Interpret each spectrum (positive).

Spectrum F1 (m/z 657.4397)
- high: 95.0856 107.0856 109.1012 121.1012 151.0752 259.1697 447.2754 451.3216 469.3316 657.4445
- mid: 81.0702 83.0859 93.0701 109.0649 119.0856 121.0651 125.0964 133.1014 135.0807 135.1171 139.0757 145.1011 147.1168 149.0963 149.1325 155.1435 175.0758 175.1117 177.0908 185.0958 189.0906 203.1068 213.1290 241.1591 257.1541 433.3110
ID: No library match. Candidate ion formulas, none certain: C39H61O8+, score 0.17. Low-mass fragments fit 155.1435 C10H19O+, 149.1325 C11H17+, 149.0963 C10H13O+, 147.1168 C11H15+, 145.1011 C11H13+, 135.1171 C10H15+, 133.1014 C10H13+, 121.0651 C8H9O+, 119.0856 C9H11+, 109.1012 C8H13+, 109.0649 C7H9O+, 107.0856 C8H11+, 95.0856 C7H11+, 93.0701 C7H9+, 83.0859 C6H11+, 81.0702 C6H9+. Eluted at 344 s.

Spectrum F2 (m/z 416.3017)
- high: 121.0649 [C8H9O+] 149.0963 [C10H13O+]
- mid: 207.1382 [C13H19O2+]
- low: 91.0542 93.0700 107.0493 109.0649 117.0911 147.0806
ID: Best ion formula, uncertain: C22H42NO6+. Estimated probability 0.67. Eluted at 336 s.

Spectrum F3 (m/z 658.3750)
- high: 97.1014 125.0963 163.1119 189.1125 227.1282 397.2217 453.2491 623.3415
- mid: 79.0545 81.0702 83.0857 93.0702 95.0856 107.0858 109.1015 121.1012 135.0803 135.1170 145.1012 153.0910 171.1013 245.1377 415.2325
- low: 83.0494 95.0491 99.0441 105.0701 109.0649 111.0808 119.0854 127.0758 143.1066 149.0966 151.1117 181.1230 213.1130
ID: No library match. No formula scored well. Low-mass fragments fit 163.1119 C11H15O+, 145.1012 C11H13+, 135.1170 C10H15+, 109.1015 C8H13+, 107.0858 C8H11+, 97.1014 C7H13+, 95.0856 C7H11+, 93.0702 C7H9+, 83.0857 C6H11+, 81.0702 C6H9+, 79.0545 C6H7+. Eluted at 334 s.

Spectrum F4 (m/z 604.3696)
- high: 97.1013 [C7H13+] 109.1012 [C8H13+] 125.0961 189.1121 [C9H17O4+] 227.1279 [C12H19O4+] 397.2227 [C21H33O7+] 399.2377 [C21H35O7+]
- mid: 79.0544 [C6H7+] 81.0701 [C6H9+] 83.0494 [C5H7O+] 83.0857 [C6H11+] 93.0700 [C7H9+] 95.0855 [C7H11+] 107.0856 [C8H11+] 119.0855 [C9H11+] 135.0807 153.0915 [C9H13O2+] 155.1066 [C9H15O2+] 171.1012 [C9H15O3+] 173.1175 [C9H17O3+] 245.1382 [C12H21O5+] 381.2267 [C21H33O6+] 415.2319 [C21H35O8+] 551.3187 569.3304 [C30H49O10+ (H2O + NH3 lost)]
- low: 91.0543 97.0649 109.0647 111.0804 [C7H11O+] 117.0697 121.1010 137.0962 143.1067 [C8H15O2+] 149.0966 229.1434 241.1434
ID: Best ion formula, uncertain: C30H54NO11+. Eluted at 331 s.

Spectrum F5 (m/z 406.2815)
- high: 97.1012 [C7H13+] 125.0962 127.1117 [C8H15O+] 189.1120 [C9H17O4+] 201.1486 [C11H21O3+] 227.1279 245.1387 [C12H21O5+] 371.2432 [C20H35O6+ (H2O + NH3 lost)]
- mid: 79.0544 [C6H7+] 81.0701 [C6H9+] 83.0856 [C6H11+] 93.0697 [C7H9+] 95.0854 [C7H11+] 107.0857 [C8H11+] 109.1015 [C8H13+] 135.0804 149.0605 [C9H9O2+] 171.1014 [C9H15O3+] 316.8271
- low: 96.9903 102.9053 374.0638 397.2906
ID: Best ion formula, uncertain: C20H40NO7+. Eluted at 331 s.

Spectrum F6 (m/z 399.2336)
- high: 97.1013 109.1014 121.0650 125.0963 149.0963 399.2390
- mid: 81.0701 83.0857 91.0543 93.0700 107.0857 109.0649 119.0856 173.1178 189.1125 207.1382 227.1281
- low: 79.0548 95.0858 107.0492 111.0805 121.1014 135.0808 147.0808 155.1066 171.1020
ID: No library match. No formula scored well. Low-mass fragments fit 173.1178 C9H17O3+, 149.0963 C10H13O+, 121.0650 C8H9O+, 119.0856 C9H11+, 109.1014 C8H13+, 109.0649 C7H9O+, 107.0857 C8H11+, 97.1013 C7H13+, 93.0700 C7H9+, 91.0543 C7H7+, 83.0857 C6H11+, 81.0701 C6H9+. Eluted at 335 s.

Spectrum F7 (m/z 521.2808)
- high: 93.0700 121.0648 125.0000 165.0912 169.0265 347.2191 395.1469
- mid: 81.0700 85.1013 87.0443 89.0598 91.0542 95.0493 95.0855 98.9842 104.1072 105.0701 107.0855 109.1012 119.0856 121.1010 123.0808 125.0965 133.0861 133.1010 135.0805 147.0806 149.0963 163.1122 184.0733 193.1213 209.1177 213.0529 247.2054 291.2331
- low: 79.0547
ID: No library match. No formula scored well. Low-mass fragments fit 163.1122 C11H15O+, 149.0963 C10H13O+, 133.1010 C10H13+, 133.0861 C6H13O3+, 121.0648 C8H9O+, 119.0856 C9H11+, 109.1012 C8H13+, 107.0855 C8H11+, 105.0701 C8H9+, 104.1072 C5H14NO+, 95.0855 C7H11+, 95.0493 C6H7O+, 93.0700 C7H9+, 91.0542 C7H7+, 89.0598 C4H9O2+, 87.0443 C4H7O2+, 85.1013 C6H13+, 81.0700 C6H9+. Eluted at 340 s.

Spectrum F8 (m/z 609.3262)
- high: 121.0648 [C8H9O+] 125.0000 609.3232 [precursor]
- mid: 85.1015 [C6H13+] 89.0596 [C4H9O2+] 91.0542 [C7H7+] 93.0696 [C7H9+] 97.1013 [C7H13+] 107.0854 [C8H11+] 125.0964 135.0803 147.0807 [C10H11O+] 165.0905 [C10H13O2+] 169.0254 [C9H6NaO2+] 189.1114 [C9H17O4+] 195.0988 [C9H16NaO3+] 211.0939 [C9H16NaO4+] 227.1281 [C12H19O4+] 247.2061 [C17H27O+] 291.2318 [C19H31O2+] 421.2163 437.2131 [C21H34NaO8+] 483.1986 591.3521
- low: 81.0698 [C6H9+] 83.0856 [C6H11+] 87.0442 [C4H7O2+] 95.0854 [C7H11+] 98.9841 105.0697 [C8H9+] 109.0650 [C7H9O+] 109.1010 [C8H13+] 121.1013 133.0856 [C6H13O3+] 149.0956 [C10H13O+] 213.0515 [C11H10NaO3+]
ID: Best ion formula, uncertain: C30H50NaO11+. Eluted at 333 s.

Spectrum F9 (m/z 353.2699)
- high: 79.0544 [C6H7+] 81.0701 [C6H9+] 93.0700 [C7H9+] 95.0856 [C7H11+] 107.0856 [C8H11+] 109.1013 [C8H13+] 119.0857 [C9H11+] 121.1012 131.0856 [C10H11+] 133.1009 [C10H13+] 135.1169 [C10H15+] 145.1014 [C11H13+] 149.1326 [C11H17+] 159.1171 [C12H15+] 161.1323 [C12H17+] 163.1480 [C12H19+] 173.1326 [C13H17+] 187.1481 [C14H19+] 243.2108 [C18H27+] 261.2215 [C18H29O+ (C3H8O3 lost)]
- mid: 83.0857 [C6H11+] 85.0649 [C5H9O+] 91.0543 [C7H7+] 97.0650 [C6H9O+] 97.1011 [C7H13+] 99.0805 [C6H11O+] 105.0701 [C8H9+] 109.0649 [C7H9O+] 117.0697 [C9H9+] 123.1168 [C9H15+] 125.0962 137.1322 [C10H17+] 147.1169 [C11H15+] 233.2270 [C17H29+] 335.2574 [C21H35O3+ (H2O lost)] 353.2680 [precursor]
ID: Tentatively the lipid MG 18:3 (C21H36O4, [M+H]+). Estimated probability 0.57. Eluted at 331 s.

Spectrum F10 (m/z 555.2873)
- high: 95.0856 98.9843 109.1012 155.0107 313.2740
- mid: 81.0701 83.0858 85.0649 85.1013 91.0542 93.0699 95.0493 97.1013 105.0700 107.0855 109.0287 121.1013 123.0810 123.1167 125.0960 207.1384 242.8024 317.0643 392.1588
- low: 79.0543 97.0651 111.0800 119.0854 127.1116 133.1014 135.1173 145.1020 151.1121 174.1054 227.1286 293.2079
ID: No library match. Candidate ion formulas, none certain: C32H44O6P+, score 0.34. Low-mass fragments fit 123.1167 C9H15+, 109.1012 C8H13+, 109.0287 C6H5O2+, 107.0855 C8H11+, 105.0700 C8H9+, 97.1013 C7H13+, 95.0856 C7H11+, 95.0493 C6H7O+, 93.0699 C7H9+, 91.0542 C7H7+, 85.1013 C6H13+, 85.0649 C5H9O+, 83.0858 C6H11+, 81.0701 C6H9+. Eluted at 337 s.

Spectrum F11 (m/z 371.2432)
- high: 83.0857 [C6H11+] 97.1013 [C7H13+] 107.0856 [C8H11+] 109.1013 [C8H13+] 125.0962 127.1118 [C8H15O+] 189.1122 [C9H17O4+] 371.2434 [precursor]
- mid: 79.0545 [C6H7+] 81.0701 [C6H9+] 93.0701 [C7H9+] 135.0808 153.0912 [C9H13O2+] 171.1021 [C9H15O3+] 227.1278 [C12H19O4+]
- low: 83.0492 85.0648 95.0855 105.0700 111.0805 119.0858 121.1010 143.1065 163.1119
ID: C20H35O6+; most likely C20H34O6 as [M+H]+. No structure assigned. Estimated probability 0.81. Eluted at 332 s.

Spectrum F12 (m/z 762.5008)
- high: 97.1013 [C7H13+] 125.0963 189.1123 [C9H17O4+] 227.1281 [C12H19O4+] 397.2227 [C21H33O7+] 399.2383 [C21H35O7+] 415.2328 [C21H35O8+]
- mid: 79.0547 [C6H7+] 81.0702 [C6H9+] 83.0857 [C6H11+] 93.0702 [C7H9+] 107.0856 [C8H11+] 109.1013 [C8H13+] 135.0802 143.1069 [C8H15O2+] 153.0914 [C9H13O2+] 171.1017 [C9H15O3+] 245.1388 [C12H21O5+] 277.2166 [C18H29O2+] 381.2269 [C21H33O6+] 421.2593 439.2692 [C24H39O7+] 521.3469 551.3221 569.3330 591.3510 609.3632
- low: 91.0544 95.0858 111.0805 [C7H11O+] 149.1325 151.1120 159.1173 173.1175 539.3577 [C30H51O8+] 691.4409
ID: C39H72NO13+; most likely C39H68O13 as [M+NH4]+. No structure assigned. Estimated probability 0.75. Eluted at 334 s.

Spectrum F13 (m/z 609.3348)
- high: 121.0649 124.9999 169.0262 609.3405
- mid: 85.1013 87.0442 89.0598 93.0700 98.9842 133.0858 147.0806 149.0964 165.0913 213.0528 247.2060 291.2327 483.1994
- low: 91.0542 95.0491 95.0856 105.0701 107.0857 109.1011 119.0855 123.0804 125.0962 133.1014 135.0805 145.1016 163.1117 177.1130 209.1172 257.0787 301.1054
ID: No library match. Candidate ion formulas, none certain: C36H50O6P+, score 0.33. Low-mass fragments fit 149.0964 C10H13O+, 121.0649 C8H9O+, 93.0700 C7H9+, 89.0598 C4H9O2+, 87.0442 C4H7O2+, 85.1013 C6H13+. Eluted at 344 s.

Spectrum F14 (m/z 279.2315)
- high: 81.0701 [C6H9+] 93.0700 [C7H9+] 95.0856 [C7H11+] 99.0442 [C5H7O2+] 105.0701 [C8H9+] 107.0856 [C8H11+] 109.1013 [C8H13+] 119.0856 [C9H11+] 121.1012 123.0804 133.1013 [C10H13+] 135.1170 [C10H15+] 141.0909 [C8H13O2+] 147.1167 [C11H15+] 149.1325 [C11H17+] 159.1171 187.1479 203.1797 [C15H23+ (C3H8O2 lost)] 243.2112 [C18H27+ (2 H2O lost)] 279.2320 [precursor]
- mid: 79.0545 [C6H7+] 83.0857 [C6H11+] 97.0648 [C6H9O+] 99.0805 [C6H11O+] 109.0649 [C7H9O+] 111.0804 [C7H11O+] 111.1171 [C8H15+] 123.1168 [C9H15+] 125.0962 131.0856 [C10H11+] 145.1011 [C11H13+] 151.1115 [C10H15O+] 161.1322 [C12H17+] 173.1327 201.1635 [C15H21+ (C3H10O2 lost)] 261.2207 [C18H29O+ (H2O lost)]
ID: The ion is C18H31O2+. Likely class: Fatty Acyls. Estimated probability 1.00. Eluted at 328 s.

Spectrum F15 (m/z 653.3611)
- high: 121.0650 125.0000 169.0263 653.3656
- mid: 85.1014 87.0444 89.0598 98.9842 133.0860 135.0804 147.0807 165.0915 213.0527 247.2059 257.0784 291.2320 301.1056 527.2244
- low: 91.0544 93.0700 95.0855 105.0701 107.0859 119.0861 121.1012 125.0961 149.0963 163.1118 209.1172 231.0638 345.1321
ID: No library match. No formula scored well. Low-mass fragments fit 133.0860 C6H13O3+, 121.0650 C8H9O+, 89.0598 C4H9O2+, 87.0444 C4H7O2+, 85.1014 C6H13+. Eluted at 345 s.

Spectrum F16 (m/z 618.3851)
- high: 97.1014 [C7H13+] 107.0856 [C8H11+] 123.1169 [C9H15+] 125.0962 189.1120 [C9H17O4+] 227.1281 [C12H19O4+] 397.2226 [C21H33O7+] 413.2542 [C22H37O7+] 583.3486 [C31H51O10+ (H2O + NH3 lost)]
- mid: 79.0544 [C6H7+] 81.0702 [C6H9+] 83.0858 [C6H11+] 93.0698 [C7H9+] 109.1012 [C8H13+] 133.1012 [C10H13+] 135.0804 143.1069 [C8H15O2+] 153.0911 [C9H13O2+] 171.1017 [C9H15O3+] 187.1330 [C10H19O3+] 245.1379 [C12H21O5+] 415.2327 [C21H35O8+]
- low: 83.0495 91.0544 95.0491 95.0856 105.0702 [C8H9+] 111.0805 [C7H11O+] 119.0851 121.1016 123.0807 151.1120 [C10H15O+] 243.1586 [C13H23O4+] 395.2451 447.3437 582.3586
ID: Best ion formula, uncertain: C31H56NO11+. Eluted at 336 s.

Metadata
Organism listed for the study: Homo sapiens
Mass spectrometer: Q Exactive
Study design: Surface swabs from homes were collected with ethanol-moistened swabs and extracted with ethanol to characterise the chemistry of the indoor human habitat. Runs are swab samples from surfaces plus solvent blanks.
Setting: house
Material: surface swab
Extract: ethanol
Title: Homechem LCMS data
MassIVE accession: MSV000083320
